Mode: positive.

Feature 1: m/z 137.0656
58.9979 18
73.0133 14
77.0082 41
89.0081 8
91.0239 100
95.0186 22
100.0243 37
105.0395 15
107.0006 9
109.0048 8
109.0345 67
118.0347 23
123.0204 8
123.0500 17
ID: Probably not a sample metabolite as such: magnesium adduct ion, MgC3H13O4+. Confidence 0.65. Eluted at 1.5 min.

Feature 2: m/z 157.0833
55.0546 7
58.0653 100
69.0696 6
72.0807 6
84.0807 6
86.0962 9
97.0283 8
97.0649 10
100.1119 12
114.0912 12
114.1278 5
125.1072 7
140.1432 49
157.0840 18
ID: Tentative composition C6H14NaO3+. Another ion of the same compound would help confirm this. Some main peaks are unassigned, so the spectrum may be mixed. Eluted at 1.4 min.

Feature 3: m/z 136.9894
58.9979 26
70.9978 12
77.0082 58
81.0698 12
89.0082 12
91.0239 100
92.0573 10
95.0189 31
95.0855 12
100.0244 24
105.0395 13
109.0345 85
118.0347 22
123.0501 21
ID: Formula: undetermined. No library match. Eluted at 1.5 min.

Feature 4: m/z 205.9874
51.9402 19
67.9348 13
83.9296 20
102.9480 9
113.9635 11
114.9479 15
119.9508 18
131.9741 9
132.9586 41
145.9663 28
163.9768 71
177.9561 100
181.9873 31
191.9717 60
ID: Likely inorganic or metal-containing ion. Confidence 0.80. Eluted at 1.4 min.

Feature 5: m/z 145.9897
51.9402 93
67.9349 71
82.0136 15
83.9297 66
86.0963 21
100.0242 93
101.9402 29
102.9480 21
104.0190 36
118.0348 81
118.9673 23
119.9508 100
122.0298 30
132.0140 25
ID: Likely inorganic or metal-containing ion. A better scan would help confirm this. Confidence 0.78. Eluted at 1.5 min.

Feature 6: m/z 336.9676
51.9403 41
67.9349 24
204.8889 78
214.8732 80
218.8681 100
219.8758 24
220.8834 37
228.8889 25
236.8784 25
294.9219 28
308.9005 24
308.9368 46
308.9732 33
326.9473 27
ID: Likely inorganic or metal-containing ion. Confidence 0.80. Eluted at 1.4 min.

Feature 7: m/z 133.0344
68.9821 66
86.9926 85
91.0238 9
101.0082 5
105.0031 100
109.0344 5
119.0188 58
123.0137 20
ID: Probably not a sample metabolite as such: magnesium adduct ion, MgC3H9O4+. Confidence 0.97. Eluted at 1.5 min.

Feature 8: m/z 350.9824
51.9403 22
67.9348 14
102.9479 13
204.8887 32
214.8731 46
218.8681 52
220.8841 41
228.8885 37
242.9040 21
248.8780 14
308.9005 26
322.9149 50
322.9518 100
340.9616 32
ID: Likely inorganic or metal-containing ion. Confidence 0.80. Eluted at 1.4 min.

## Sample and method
Acquired on: Q Exactive
Run type: blank
Project: BAAT knockout mouse metabolome
Repository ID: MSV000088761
